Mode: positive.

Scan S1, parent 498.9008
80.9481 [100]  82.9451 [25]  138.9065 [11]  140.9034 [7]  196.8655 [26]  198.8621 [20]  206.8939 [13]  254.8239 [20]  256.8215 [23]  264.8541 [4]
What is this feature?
Reads as inorganic or metal-containing ion. It comes off at 0.6 min.

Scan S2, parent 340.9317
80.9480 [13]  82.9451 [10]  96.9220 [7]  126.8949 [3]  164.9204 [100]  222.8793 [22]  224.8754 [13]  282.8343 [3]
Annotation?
Reads as inorganic or metal-containing ion. It comes off at 0.6 min.

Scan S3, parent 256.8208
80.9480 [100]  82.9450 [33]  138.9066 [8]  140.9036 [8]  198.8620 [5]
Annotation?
Reads as inorganic or metal-containing ion. It comes off at 0.7 min.

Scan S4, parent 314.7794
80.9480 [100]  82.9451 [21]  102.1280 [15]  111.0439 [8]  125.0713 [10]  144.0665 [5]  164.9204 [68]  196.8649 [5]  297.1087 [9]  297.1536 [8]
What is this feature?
Reads as inorganic or metal-containing ion. It comes off at 0.7 min.

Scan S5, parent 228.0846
125.0711 [2]  150.0921 [1]  163.9381 [4]  164.0702 [1]  168.1016 [2]  181.9483 [8]  187.0578 [13](C6H12NaO5+ (loss of C2H3N))  210.0738 [12](C8H13NNaO4+ (loss of H2O))  210.1128 [2]  228.0844 [100](precursor)
Identity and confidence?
C8H15NNaO5+; most likely C8H15NO5 as [M+Na]+. No structure assigned. This scan alone may not settle the call. It comes off at 0.7 min.

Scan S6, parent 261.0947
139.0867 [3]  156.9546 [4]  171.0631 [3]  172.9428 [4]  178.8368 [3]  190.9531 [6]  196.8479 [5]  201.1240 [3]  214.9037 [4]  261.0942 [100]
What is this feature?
Fragments with one fitting formula: 139.0867 C7H11N2O+. It comes off at 0.7 min.

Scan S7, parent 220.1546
88.0758 [9](C4H10NO+)  99.0441 [11](C5H7O2+)  102.0913 [10](C5H12NO+)  111.0440 [7](C6H7O2+)  113.0597 [19](C6H9O2+)  128.0708 [10]  132.1019 [9](C6H14NO2+ (loss of C4H8O2))  146.1175 [15](C7H16NO2+ (loss of C3H6O2))  170.0812 [8]  220.1543 [100](precursor)
Identity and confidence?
C10H22NO4+; most likely C10H21NO4 as [M+H]+. No structure assigned. It comes off at 0.7 min.

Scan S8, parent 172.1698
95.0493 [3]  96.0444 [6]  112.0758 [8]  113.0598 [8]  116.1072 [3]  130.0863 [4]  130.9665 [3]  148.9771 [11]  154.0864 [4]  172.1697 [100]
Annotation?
Ion formula probably C10H22NO+. It comes off at 0.9 min.

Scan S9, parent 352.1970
86.0968 [9](C5H12N+)  111.0443 [8](C6H7O2+)  170.0812 [8](C8H12NO3+)  174.1129 [17](C8H16NO3+)  216.0991 [8]  306.1066 [9]  334.0993 [13]  334.1392 [8]  334.1853 [11](C15H28NO7+ (loss of H2O))  352.1949 [100](precursor)
Best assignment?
C15H30NO8+; most likely C15H29NO8 as [M+H]+. No structure assigned. This scan alone may not settle the call. It comes off at 0.9 min.

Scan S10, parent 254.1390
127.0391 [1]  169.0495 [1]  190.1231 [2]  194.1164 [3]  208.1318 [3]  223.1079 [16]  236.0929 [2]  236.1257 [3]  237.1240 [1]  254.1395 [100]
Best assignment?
Ion formula probably C13H20NO4+. This scan alone may not settle the call. It comes off at 1.0 min.

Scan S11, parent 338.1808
88.0757 [44](C4H10NO+)  98.0602 [37](C5H8NO+)  130.0862 [55](C6H12NO2+)  144.1022 [22](C7H14NO2+)  160.0970 [100](C7H14NO3+)  174.1131 [42](C8H16NO3+)  306.1551 [38](C13H24NO7+ (loss of CH4O))  320.1245 [37]  320.1718 [51]  321.1090 [26]
What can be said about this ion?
C14H28NO8+; most likely C14H27NO8 as [M+H]+. No structure assigned. It comes off at 1.0 min.

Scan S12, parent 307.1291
85.0286 [3](C4H5O2+)  126.0550 [2](C6H8NO2+)  245.1295 [2](C14H17N2O2+ (loss of CH2O3))  261.0873 [2](C13H13N2O4+ (loss of C2H6O))  261.1242 [2](C14H17N2O3+ (loss of CH2O2))  263.1396 [2](C14H19N2O3+ (loss of CO2))  278.1511 [6]  289.0833 [3]  289.1182 [7](C15H17N2O4+ (loss of H2O))  307.1303 [100](precursor)
Identity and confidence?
Ion formula probably C15H19N2O5+. It comes off at 1.0 min.

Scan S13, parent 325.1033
235.1088 [13](C12H15N2O3+ (loss of C2H2O4))  261.0870 [19](C13H13N2O4+ (loss of CH2O2 + H2O))  263.1040 [13]  279.0982 [33](C13H15N2O5+ (loss of CH2O2))  289.0811 [14](C14H13N2O5+ (loss of 2 H2O))  295.1404 [12]  307.0927 [52](C14H15N2O6+ (loss of H2O))  307.1301 [53]  307.1659 [14]  325.1033 [100](precursor)
Identity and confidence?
C14H17N2O7+; most likely C14H16N2O7 as [M+H]+. No structure assigned. It comes off at 1.0 min.

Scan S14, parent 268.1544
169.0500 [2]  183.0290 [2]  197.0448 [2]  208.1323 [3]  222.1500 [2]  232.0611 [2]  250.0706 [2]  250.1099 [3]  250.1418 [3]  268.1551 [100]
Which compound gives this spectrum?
Ion formula probably C14H22NO4+. It comes off at 1.1 min.

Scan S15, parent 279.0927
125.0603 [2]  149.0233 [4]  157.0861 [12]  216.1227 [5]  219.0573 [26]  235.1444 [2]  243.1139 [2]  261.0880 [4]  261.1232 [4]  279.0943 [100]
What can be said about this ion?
Ion formula C18H16OP+; adduct and structure open. It comes off at 1.2 min.

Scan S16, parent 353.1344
289.1171 [9]  291.0984 [8](C14H15N2O5+ (loss of C2H6O2))  307.0909 [10]  307.1286 [8](C15H19N2O5+ (loss of CH2O2))  317.1129 [10](C16H17N2O5+ (loss of 2 H2O))  335.0865 [21]  335.1243 [28](C16H19N2O6+ (loss of H2O))  335.1631 [7]  336.1121 [10]  353.1351 [100](precursor)
What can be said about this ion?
Ion formula probably C16H21N2O7+. It comes off at 1.2 min.

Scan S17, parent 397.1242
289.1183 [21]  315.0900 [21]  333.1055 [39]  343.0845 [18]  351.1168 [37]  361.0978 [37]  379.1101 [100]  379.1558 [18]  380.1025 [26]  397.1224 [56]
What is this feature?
Ion formula probably C17H21N2O9+. This scan alone may not settle the call. It comes off at 1.4 min.

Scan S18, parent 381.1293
317.1089 [20]  318.0985 [14]  335.1236 [22](C16H19N2O6+ (loss of CH2O2))  337.1404 [15](C16H21N2O6+ (loss of CO2))  345.1069 [25]  363.0779 [14]  363.1182 [74](C17H19N2O7+ (loss of H2O))  363.1591 [16]  364.1090 [21]  381.1278 [100](precursor)
Which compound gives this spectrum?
Ion formula probably C17H21N2O8+. It comes off at 1.5 min.

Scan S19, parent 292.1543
162.0915 [1](C10H12NO+)  192.1382 [2](C12H18NO+)  230.1186 [2](C14H16NO2+ (loss of C2H6O2))  232.0976 [1](C13H14NO3+ (loss of C3H8O))  246.1487 [1](C15H20NO2+ (loss of CH2O2))  274.1072 [3]  274.1429 [3]  275.1056 [1]  275.1419 [2]  292.1557 [100](precursor)
Annotation?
Ion formula C16H22NO4+; adduct and structure open. It comes off at 1.5 min.

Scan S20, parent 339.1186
232.0970 [13](C13H14NO3+)  275.1050 [19]  277.1180 [14](C14H17N2O4+ (loss of CH2O3))  293.1134 [32](C14H17N2O5+ (loss of CH2O2))  295.1294 [9](C14H19N2O5+ (loss of CO2))  303.0967 [19](C15H15N2O5+ (loss of 2 H2O))  321.1082 [65](C15H17N2O6+ (loss of H2O))  321.1456 [24]  322.0938 [16]  339.1186 [100](precursor)
Which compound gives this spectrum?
C15H19N2O7+; most likely C15H18N2O7 as [M+H]+. No structure assigned. It comes off at 1.5 min.

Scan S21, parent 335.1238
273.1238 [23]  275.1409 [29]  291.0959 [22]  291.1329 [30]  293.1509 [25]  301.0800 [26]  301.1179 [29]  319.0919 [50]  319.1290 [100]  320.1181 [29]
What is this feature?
Reads as metal adduct ion. It comes off at 1.5 min.

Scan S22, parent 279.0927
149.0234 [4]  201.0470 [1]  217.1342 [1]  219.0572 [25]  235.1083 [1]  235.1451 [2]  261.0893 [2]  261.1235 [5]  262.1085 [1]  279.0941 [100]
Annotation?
Ion formula probably C18H16OP+. It comes off at 1.7 min.

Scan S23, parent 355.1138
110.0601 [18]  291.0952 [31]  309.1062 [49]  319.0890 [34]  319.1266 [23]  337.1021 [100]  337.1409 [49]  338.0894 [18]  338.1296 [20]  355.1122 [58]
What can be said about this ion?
Ion formula probably C15H19N2O8+. This scan alone may not settle the call. It comes off at 1.7 min.

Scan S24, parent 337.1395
139.0393 [4](C7H7O3+)  247.1090 [3]  273.0854 [3]  291.0977 [7](C14H15N2O5+ (loss of C2H6O))  291.1337 [8](C15H19N2O4+ (loss of CH2O2))  301.1163 [5]  319.0912 [12]  319.1290 [21](C16H19N2O5+ (loss of H2O))  320.1159 [5]  337.1407 [100](precursor)
What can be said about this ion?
Ion formula probably C16H21N2O6+. It comes off at 1.7 min.

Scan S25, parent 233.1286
174.1277 [1](C12H16N+ (loss of CHNO2))  187.1232 [10](C12H15N2+ (loss of CH2O2))  188.1434 [1]  189.1381 [5](C12H17N2+ (loss of CO2))  205.1342 [2](C12H17N2O+ (loss of CO))  215.0450 [6]  215.1183 [3](C13H15N2O+ (loss of H2O))  216.1030 [1](C13H14NO2+ (loss of NH3))  216.1387 [1]  233.1290 [100](precursor)
Which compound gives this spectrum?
C13H17N2O2+; most likely C13H16N2O2 as [M+H]+. No structure assigned. It comes off at 2.0 min.

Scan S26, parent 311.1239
136.0757 [9](C8H10NO+)  248.0914 [11](C13H14NO4+ (loss of CH5NO2))  249.1235 [8](C13H17N2O3+ (loss of CH2O3))  265.1183 [17](C13H17N2O4+ (loss of CH2O2))  266.1007 [10]  275.1023 [15](C14H15N2O4+ (loss of 2 H2O))  293.1134 [50](C14H17N2O5+ (loss of H2O))  293.1517 [18]  294.0977 [13](C14H16NO6+ (loss of NH3))  311.1248 [100](precursor)
Which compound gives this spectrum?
C14H19N2O6+; most likely C14H18N2O6 as [M+H]+. No structure assigned. It comes off at 2.0 min.

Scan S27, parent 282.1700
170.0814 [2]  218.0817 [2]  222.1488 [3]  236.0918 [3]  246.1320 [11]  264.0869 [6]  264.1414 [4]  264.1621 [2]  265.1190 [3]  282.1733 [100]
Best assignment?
Precursor loses C2H4O2 to 222.1488. Fragments with one fitting formula: 170.0814 C8H12NO3+. It comes off at 2.1 min.

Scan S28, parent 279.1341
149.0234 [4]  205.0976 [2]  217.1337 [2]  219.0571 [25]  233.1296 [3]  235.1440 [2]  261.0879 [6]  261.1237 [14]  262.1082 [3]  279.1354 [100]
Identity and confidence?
Ion formula C14H19N2O4+; adduct and structure open. This scan alone may not settle the call. It comes off at 2.2 min.

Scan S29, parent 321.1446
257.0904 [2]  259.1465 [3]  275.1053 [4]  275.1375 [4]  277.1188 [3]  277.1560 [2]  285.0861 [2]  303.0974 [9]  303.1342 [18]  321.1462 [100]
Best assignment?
Ion formula C16H21N2O5+; adduct and structure open. It comes off at 2.2 min.

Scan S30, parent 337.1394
273.1243 [4](C15H17N2O3+ (loss of CH2O2 + H2O))  275.1396 [7](C15H19N2O3+ (loss of CH2O3))  277.1187 [4](C14H17N2O4+ (loss of C2H4O2))  291.1330 [8]  301.1178 [10](C16H17N2O4+ (loss of 2 H2O))  319.0911 [7]  319.1286 [26](C16H19N2O5+ (loss of H2O))  319.1659 [4]  320.1157 [5]  337.1399 [100](precursor)
Which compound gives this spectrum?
Ion formula probably C16H21N2O6+. It comes off at 2.4 min.

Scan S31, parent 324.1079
192.0656 [9](C10H10NO3+)  232.0971 [10](C13H14NO3+ (loss of C2H4O4))  262.1071 [22](C14H16NO4+ (loss of CH2O3))  278.1031 [20](C14H16NO5+ (loss of CH2O2))  279.1344 [10]  296.1121 [10](C14H18NO6+ (loss of CO))  306.0983 [32](C15H16NO6+ (loss of H2O))  306.1380 [22]  307.1293 [50]  324.1080 [100](precursor)
Annotation?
Ion formula C15H18NO7+; adduct and structure open. It comes off at 2.6 min.

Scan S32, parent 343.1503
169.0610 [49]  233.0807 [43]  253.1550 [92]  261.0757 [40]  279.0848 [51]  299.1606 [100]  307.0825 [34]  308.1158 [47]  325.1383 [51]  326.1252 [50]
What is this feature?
Precursor loses CO2 to 299.1606. Fragments with one fitting formula: 169.0610 C7H9N2O3+. It comes off at 2.7 min.

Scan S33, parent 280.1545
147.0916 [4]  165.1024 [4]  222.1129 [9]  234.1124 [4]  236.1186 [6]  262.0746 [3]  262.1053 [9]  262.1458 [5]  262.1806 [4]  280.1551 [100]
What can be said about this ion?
Ion formula C15H22NO4+; adduct and structure open. It comes off at 2.8 min.

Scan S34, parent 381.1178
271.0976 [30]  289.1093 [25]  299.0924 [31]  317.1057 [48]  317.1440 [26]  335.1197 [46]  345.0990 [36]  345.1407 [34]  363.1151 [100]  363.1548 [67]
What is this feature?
Ion formula probably C18H21O9+. May be an in-source fragment. It comes off at 2.9 min.

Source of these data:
Source given for the study: environmental samples
Mass spectrometer: Q Exactive
This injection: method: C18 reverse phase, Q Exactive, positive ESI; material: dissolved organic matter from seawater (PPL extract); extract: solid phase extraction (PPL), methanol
Title: Lab ETNP 2017 and 2018
Tags: DOM, marine metabolomes
Accession: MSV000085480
